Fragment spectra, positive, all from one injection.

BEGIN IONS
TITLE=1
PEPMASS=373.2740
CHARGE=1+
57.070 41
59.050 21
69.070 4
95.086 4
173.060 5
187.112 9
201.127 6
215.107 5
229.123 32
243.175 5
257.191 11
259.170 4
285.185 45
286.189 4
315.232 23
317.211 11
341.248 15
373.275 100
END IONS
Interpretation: Best ion formula, uncertain: C24H37O3+. Confidence 0.89. It comes off at 4.6 min.
Peak assignments: 57.070 C4H9+; 59.050 C3H7O+; 69.070 C5H9+; 95.086 C7H11+; 173.060 C11H9O2+; 187.112 C13H15O+ (C11H22O2 lost); 201.127 C14H17O+ (C10H20O2 lost); 215.107 C14H15O2+ (C10H22O lost); 229.123 C15H17O2+ (C9H20O lost); 243.175 C17H23O+ (C7H14O2 lost); 257.191 C18H25O+ (C6H12O2 lost); 259.170 C17H23O2+ (C7H14O lost); 285.185 C19H25O2+ (C5H12O lost); 315.232 C21H31O2+ (C3H6O lost); 317.211 C20H29O3+ (C4H8 lost); 341.248 C23H33O2+ (CH4O lost); 373.275 precursor

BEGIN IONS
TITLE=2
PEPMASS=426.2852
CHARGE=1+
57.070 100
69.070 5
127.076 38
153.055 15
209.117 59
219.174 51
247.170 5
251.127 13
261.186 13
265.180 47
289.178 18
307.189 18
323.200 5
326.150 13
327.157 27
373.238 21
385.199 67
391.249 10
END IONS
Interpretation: Best ion formula, uncertain: C23H40NO6+. Confidence 0.68. It comes off at 4.6 min.
Peak assignments: 57.070 C4H9+; 69.070 C5H9+; 127.076 C7H11O2+; 153.055 C8H9O3+; 209.117 C12H17O3+; 219.174 C15H23O+; 247.170 C16H23O2+ (C7H17NO4 lost); 251.127 C14H19O4+ (C9H21NO2 lost); 261.186 C17H25O2+ (C6H15NO4 lost); 265.180 C16H25O3+ (C7H15NO3 lost); 323.200 C22H27O2+ (CH13NO4 lost); 373.238 C23H33O4+ (2 H2O + NH3 lost); 391.249 C23H35O5+ (H2O + NH3 lost)

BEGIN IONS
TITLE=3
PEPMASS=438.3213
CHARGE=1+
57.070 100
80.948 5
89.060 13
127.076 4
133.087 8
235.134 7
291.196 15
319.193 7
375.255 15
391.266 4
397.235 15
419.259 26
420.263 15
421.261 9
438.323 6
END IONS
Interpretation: Best ion formula, uncertain: C25H44NO5+. Confidence 0.70. It comes off at 4.6 min.
Peak assignments: 57.070 C4H9+; 127.076 C7H11O2+; 235.134 C14H19O3+; 291.196 C18H27O3+ (C7H17NO2 lost); 375.255 C23H35O4+ (C2H9NO lost); 438.323 precursor

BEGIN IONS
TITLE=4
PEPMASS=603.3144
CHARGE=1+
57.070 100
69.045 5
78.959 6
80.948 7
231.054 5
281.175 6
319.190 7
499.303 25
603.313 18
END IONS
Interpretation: Ion C31H48NaO10+, likely [M+Na]+ of C31H48O10; structure open. Confidence 0.78. It comes off at 4.6 min.
Peak assignments: 57.070 C4H9+; 281.175 C16H25O4+; 603.313 precursor

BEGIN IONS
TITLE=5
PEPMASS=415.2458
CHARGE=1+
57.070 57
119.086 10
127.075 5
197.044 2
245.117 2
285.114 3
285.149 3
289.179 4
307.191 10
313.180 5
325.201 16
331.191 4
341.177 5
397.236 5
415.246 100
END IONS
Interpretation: Ion C23H36NaO5+, likely [M+Na]+ of C23H36O5; structure open. This ion alone may not settle the call. Confidence 0.89. It comes off at 4.7 min.
Peak assignments: 57.070 C4H9+; 119.086 C9H11+; 127.075 C7H11O2+; 197.044 C9H9O5+; 245.117 C15H17O3+ (C8H19NaO2 lost); 307.191 C18H27O4+ (C5H9NaO lost); 313.180 C20H25O3+ (C3H11NaO2 lost); 325.201 C18H29O5+ (C5H7Na lost); 331.191 C20H27O4+ (C3H9NaO lost); 397.236 C23H34NaO4+ (H2O lost); 415.246 precursor

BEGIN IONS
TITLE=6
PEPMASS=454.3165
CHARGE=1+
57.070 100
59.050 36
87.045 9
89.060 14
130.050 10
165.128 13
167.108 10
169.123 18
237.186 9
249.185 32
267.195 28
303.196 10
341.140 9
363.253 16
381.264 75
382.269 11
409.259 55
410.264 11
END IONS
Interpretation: Ion C25H44NO6+, likely [M+NH4]+ of C25H40O6; structure open. Confidence 0.83. It comes off at 4.7 min.
Peak assignments: 57.070 C4H9+; 59.050 C3H7O+; 87.045 C4H7O2+; 165.128 C11H17O+; 167.108 C10H15O2+; 169.123 C10H17O2+; 237.186 C15H25O2+; 249.185 C16H25O2+; 267.195 C16H27O3+ (C9H17NO3 lost); 363.253 C22H35O4+ (C3H9NO2 lost); 381.264 C22H37O5+ (C3H7NO lost); 409.259 C23H37O6+ (C2H7N lost)

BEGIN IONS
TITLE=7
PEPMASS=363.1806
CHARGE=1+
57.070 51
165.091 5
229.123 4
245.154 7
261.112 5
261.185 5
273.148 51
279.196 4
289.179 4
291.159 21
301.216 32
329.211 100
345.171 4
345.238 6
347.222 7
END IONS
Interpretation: Composition C20H27O6+; not identified further. Much of the strong signal is not assigned to this ion. It comes off at 4.7 min.

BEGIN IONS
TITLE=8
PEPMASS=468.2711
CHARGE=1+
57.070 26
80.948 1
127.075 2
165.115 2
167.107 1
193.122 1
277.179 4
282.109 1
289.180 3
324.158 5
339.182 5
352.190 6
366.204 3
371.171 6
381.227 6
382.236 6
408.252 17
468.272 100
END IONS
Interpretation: Mass differences fit C2H4O2 to 408.252. Small ions: 57.070 C4H9+. Formula candidates: C23H38N3O7+ (score 0.16, explains 97%); C21H43NO8P+ (score 0.13, explains 97%). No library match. It comes off at 4.8 min.

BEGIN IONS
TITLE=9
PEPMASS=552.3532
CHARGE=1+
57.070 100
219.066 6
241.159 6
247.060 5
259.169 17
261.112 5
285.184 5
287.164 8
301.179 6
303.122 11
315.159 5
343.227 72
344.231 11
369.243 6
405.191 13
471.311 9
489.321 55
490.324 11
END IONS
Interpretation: Best ion formula, uncertain: C30H50NO8+. This scan alone may not settle the call. Confidence 0.76. It comes off at 4.8 min.
Peak assignments: 57.070 C4H9+; 219.066 C12H11O4+; 241.159 C17H21O+; 247.060 C13H11O5+; 259.169 C17H23O2+; 261.112 C15H17O4+; 285.184 C19H25O2+; 287.164 C18H23O3+; 301.179 C19H25O3+; 303.122 C17H19O5+; 343.227 C22H31O3+; 471.311 C29H43O5+ (CH7NO3 lost); 489.321 C29H45O6+ (CH5NO2 lost)

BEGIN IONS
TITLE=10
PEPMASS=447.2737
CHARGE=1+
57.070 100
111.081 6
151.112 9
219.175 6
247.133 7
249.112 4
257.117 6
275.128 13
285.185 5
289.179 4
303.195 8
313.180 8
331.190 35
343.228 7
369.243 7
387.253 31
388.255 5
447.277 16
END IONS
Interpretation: Best ion formula, uncertain: C26H39O6+. Confidence 0.66. It comes off at 4.8 min.
Peak assignments: 57.070 C4H9+; 111.081 C7H11O+; 151.112 C10H15O+; 219.175 C15H23O+; 247.133 C15H19O3+; 249.112 C14H17O4+ (C12H22O2 lost); 257.117 C16H17O3+ (C10H22O3 lost); 275.128 C16H19O4+ (C10H20O2 lost); 285.185 C19H25O2+ (C7H14O4 lost); 289.179 C18H25O3+ (C8H14O3 lost); 303.195 C19H27O3+ (C7H12O3 lost); 313.180 C20H25O3+ (C6H14O3 lost); 331.190 C20H27O4+ (C6H12O2 lost); 343.228 C22H31O3+ (C4H8O3 lost); 369.243 C24H33O3+ (C2H6O3 lost); 387.253 C24H35O4+ (C2H4O2 lost); 447.277 precursor

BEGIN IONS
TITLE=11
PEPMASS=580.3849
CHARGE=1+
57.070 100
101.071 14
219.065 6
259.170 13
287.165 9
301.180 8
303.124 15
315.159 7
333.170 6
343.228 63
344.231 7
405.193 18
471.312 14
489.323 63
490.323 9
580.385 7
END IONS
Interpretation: Mass differences fit C3H9NO2 to 489.323. Small ions: 101.071 C4H9N2O+, 57.070 C4H9+. Formula: undetermined. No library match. It comes off at 4.8 min.

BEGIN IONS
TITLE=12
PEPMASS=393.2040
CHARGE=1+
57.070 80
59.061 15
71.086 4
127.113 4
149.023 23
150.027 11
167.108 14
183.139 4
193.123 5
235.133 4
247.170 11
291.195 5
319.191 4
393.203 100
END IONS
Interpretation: Small ions: 167.108 C10H15O2+, 71.086 C5H11+, 59.061 C2H7N2+, 57.070 C4H9+. Formula: undetermined. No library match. It comes off at 4.8 min.

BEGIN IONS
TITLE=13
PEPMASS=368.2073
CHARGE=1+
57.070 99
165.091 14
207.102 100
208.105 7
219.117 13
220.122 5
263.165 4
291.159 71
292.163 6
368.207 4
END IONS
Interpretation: Formula candidates: C19H30NO6+ (score 0.88, explains 83%). Assuming C19H30NO6+: fragments: 291.159 C17H23O4+, 263.165 C16H23O3+, 219.117 C17H15+, 207.102 C12H15O3+, 165.091 C10H13O2+, 57.070 C4H9+. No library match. It comes off at 4.8 min.

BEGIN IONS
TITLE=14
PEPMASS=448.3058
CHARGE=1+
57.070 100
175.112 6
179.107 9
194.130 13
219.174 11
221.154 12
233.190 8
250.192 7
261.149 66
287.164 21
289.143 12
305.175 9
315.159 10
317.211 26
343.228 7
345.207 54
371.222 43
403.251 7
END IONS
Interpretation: Ion C26H42NO5+, likely [M+NH4]+ of C26H38O5; structure open. Confidence 0.84. It comes off at 4.9 min.
Peak assignments: 57.070 C4H9+; 175.112 C12H15O+; 179.107 C11H15O2+; 194.130 C12H18O2+•; 219.174 C15H23O+; 221.154 C14H21O2+; 233.190 C16H25O+; 261.149 C16H21O3+ (C10H21NO2 lost); 287.164 C18H23O3+ (C8H19NO2 lost); 289.143 C17H21O4+ (C9H21NO lost); 305.175 C18H25O4+ (C8H17NO lost); 317.211 C20H29O3+ (C6H13NO2 lost); 343.228 C22H31O3+ (C4H11NO2 lost); 345.207 C21H29O4+ (C5H13NO lost); 371.222 C23H31O4+ (C3H11NO lost)

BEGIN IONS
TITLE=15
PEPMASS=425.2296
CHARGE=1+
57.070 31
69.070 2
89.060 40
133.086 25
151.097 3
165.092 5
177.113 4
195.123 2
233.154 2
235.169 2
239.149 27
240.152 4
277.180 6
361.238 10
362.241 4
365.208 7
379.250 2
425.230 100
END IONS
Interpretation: Ion C24H34NaO5+, likely [M+Na]+ of C24H34O5; structure open. This scan alone may not settle the call. Confidence 0.71. It comes off at 4.9 min.
Peak assignments: 57.070 C4H9+; 69.070 C5H9+; 151.097 C6H15O4+; 165.092 C10H13O2+; 195.123 C8H19O5+; 233.154 C15H21O2+ (C9H13NaO3 lost); 235.169 C15H23O2+ (C9H11NaO3 lost); 277.180 C17H25O3+ (C7H9NaO2 lost); 361.238 C22H33O4+ (C2HNaO lost); 365.208 C22H30NaO3+ (C2H4O2 lost); 425.230 precursor

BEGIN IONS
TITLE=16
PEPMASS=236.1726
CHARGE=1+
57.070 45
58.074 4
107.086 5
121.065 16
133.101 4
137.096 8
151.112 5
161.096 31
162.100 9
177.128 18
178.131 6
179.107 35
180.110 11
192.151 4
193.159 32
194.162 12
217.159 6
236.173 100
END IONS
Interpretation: Ion C15H23O2+, likely [M+H]+ of C15H22O2; structure open. The selected precursor is its M+1 isotope peak. Confidence 0.73. It comes off at 4.9 min.

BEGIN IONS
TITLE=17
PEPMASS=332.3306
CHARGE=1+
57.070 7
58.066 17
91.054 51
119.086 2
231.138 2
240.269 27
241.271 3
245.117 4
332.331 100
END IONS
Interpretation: Likely Benzyl-dimethyl-tetradecylammonium, CCCCCCCCCCCCCC[N+](C)(C)Cc1ccccc1 or a close isomer (C23H42N, [M]+). Likely class: Benzene and substituted derivatives. Confidence 0.85. It comes off at 4.9 min.
Peak assignments: 57.070 C4H9+; 58.066 C3H8N+; 91.054 C7H7+; 119.086 C9H11+; 240.269 C16H34N+ (C7H8 lost); 332.331 precursor
Possible structures for C23H42N [M]+ (probability): Benzyl-dimethyl-tetradecylammonium, CCCCCCCCCCCCCC[N+](C)(C)Cc1ccccc1 (85%); none of these (15%)

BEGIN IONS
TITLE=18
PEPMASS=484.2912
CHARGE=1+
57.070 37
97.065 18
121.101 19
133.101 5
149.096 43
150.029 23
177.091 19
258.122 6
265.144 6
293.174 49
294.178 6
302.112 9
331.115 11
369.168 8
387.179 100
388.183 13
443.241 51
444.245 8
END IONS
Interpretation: Best ion formula, uncertain: C25H42NO8+. This ion alone may not settle the call. Much of the strong signal is not assigned to this ion. It comes off at 4.9 min.

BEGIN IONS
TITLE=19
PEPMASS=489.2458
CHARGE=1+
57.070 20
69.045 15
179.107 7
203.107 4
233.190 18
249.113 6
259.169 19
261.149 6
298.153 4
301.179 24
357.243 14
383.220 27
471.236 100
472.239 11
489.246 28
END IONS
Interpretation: Ion C25H38NaO8+, likely [M+Na]+ of C25H38O8; structure open. This ion alone may not settle the call. Confidence 0.76. It comes off at 4.9 min.
Peak assignments: 57.070 C4H9+; 179.107 C11H15O2+; 203.107 C13H15O2+; 233.190 C16H25O+; 249.113 C14H17O4+; 259.169 C17H23O2+; 261.149 C16H21O3+; 357.243 C23H33O3+ (C2H5NaO5 lost); 383.220 C22H32NaO4+ (C3H6O4 lost); 471.236 C25H36NaO7+ (H2O lost); 489.246 precursor

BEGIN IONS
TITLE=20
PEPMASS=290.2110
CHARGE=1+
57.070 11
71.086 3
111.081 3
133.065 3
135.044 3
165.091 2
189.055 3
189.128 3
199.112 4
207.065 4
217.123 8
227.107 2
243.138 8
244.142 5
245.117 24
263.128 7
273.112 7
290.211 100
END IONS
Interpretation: Best ion formula, uncertain: C18H28NO2+. It comes off at 4.9 min.

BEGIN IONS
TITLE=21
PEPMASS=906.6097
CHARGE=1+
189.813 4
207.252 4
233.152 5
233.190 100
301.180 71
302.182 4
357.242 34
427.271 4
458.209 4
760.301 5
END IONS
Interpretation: Best ion formula, uncertain: C54H84NO10+. This ion alone may not settle the call. Confidence 0.83. It comes off at 5.0 min.
Peak assignments: 233.190 C16H25O+; 301.180 C19H25O3+; 357.242 C23H33O3+; 427.271 C23H39O7+

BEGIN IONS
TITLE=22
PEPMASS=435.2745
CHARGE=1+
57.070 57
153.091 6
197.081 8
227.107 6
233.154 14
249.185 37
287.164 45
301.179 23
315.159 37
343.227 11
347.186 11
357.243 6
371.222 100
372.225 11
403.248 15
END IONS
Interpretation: Ion C25H39O6+, likely [M+H]+ of C25H38O6; structure open. Confidence 0.88. It comes off at 5.0 min.
Peak assignments: 57.070 C4H9+; 153.091 C9H13O2+; 197.081 C10H13O4+; 227.107 C15H15O2+; 233.154 C15H21O2+; 249.185 C16H25O2+ (C9H14O4 lost); 287.164 C18H23O3+ (C7H16O3 lost); 301.179 C19H25O3+ (C6H14O3 lost); 343.227 C22H31O3+ (C3H8O3 lost); 347.186 C20H27O5+ (C5H12O lost); 357.243 C23H33O3+ (C2H6O3 lost); 371.222 C23H31O4+ (C2H8O2 lost); 403.248 C24H35O5+ (CH4O lost)

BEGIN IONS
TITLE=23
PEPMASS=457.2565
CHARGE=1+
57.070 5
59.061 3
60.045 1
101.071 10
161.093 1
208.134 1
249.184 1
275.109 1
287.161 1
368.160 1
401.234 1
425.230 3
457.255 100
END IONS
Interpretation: Composition C25H38NaO6+; not identified further. This ion alone may not settle the call. It comes off at 5.0 min.

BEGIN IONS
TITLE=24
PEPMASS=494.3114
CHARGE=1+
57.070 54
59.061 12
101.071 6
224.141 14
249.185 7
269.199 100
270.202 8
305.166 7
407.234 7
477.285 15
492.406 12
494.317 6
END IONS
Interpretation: Mass differences fit NH3 to 477.285. Small ions: 101.071 C4H9N2O+, 59.061 C2H7N2+, 57.070 C4H9+. Formula candidates: C28H40N5O3+ (score 0.14, explains 84%). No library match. It comes off at 5.0 min.

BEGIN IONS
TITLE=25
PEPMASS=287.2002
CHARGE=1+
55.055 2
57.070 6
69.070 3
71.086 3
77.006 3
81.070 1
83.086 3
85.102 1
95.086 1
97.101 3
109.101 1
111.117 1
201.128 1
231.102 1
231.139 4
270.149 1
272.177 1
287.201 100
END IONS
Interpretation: Best ion formula, uncertain: C19H27O2+. Confidence 0.56. It comes off at 5.0 min.
Peak assignments: 55.055 C4H7+; 57.070 C4H9+; 69.070 C5H9+; 71.086 C5H11+; 81.070 C6H9+; 83.086 C6H11+; 85.102 C6H13+; 95.086 C7H11+ (C12H16O2 lost); 97.101 C7H13+ (C12H14O2 lost); 109.101 C8H13+ (C11H14O2 lost); 111.117 C8H15+ (C11H12O2 lost); 201.128 C14H17O+ (C5H10O lost); 231.139 C15H19O2+ (C4H8 lost); 272.177 C18H24O2+•; 287.201 precursor

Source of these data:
Source given for the study: environmental samples
Acquired on: Q Exactive
Preparation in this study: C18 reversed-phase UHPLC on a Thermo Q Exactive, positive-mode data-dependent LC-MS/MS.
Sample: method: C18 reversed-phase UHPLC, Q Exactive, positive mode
Dataset: EMP 500 Metabolomics
